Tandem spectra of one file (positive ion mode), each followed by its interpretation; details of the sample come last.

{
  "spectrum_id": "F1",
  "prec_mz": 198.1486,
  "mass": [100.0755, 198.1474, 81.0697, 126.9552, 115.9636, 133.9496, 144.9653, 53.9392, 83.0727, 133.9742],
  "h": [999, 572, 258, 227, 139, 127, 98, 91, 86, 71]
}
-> Best ion formula, uncertain: C11H20NO2+. Another ion of the same compound would help confirm this. Estimated probability 0.81. It comes off at 299 s.
Assigned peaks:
81.0697 C6H9+
198.1474 C11H20NO2+ (precursor)

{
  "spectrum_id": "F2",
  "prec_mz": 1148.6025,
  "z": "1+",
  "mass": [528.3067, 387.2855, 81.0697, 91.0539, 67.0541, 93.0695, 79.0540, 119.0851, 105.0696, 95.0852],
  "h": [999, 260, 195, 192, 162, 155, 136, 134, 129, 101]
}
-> Low-mass fragments fit 119.0851 C9H11+, 105.0696 C8H9+, 95.0852 C7H11+, 93.0695 C7H9+, 91.0539 C7H7+, 81.0697 C6H9+, 79.0540 C6H7+, 67.0541 C5H7+. Often a marker: 91.0539 (benzyl or tropylium); isomers are possible. Formula: undetermined. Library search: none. It comes off at 450 s.

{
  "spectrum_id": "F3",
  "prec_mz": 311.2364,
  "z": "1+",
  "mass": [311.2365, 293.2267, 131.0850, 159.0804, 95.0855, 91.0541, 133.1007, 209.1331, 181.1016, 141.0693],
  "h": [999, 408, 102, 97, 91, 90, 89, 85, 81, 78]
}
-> Ion formula C22H31O+; adduct and structure open. Estimated probability 1.00. It comes off at 507 s.
Assigned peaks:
91.0541 C7H7+
95.0855 C7H11+
131.0850 C10H11+
133.1007 C10H13+
141.0693 C11H9+
159.0804 C11H11O+
181.1016 C14H13+
311.2365 C22H31O+ (precursor)

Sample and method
Sample origin: Mus musculus
Mass spectrometer: Q Exactive
Study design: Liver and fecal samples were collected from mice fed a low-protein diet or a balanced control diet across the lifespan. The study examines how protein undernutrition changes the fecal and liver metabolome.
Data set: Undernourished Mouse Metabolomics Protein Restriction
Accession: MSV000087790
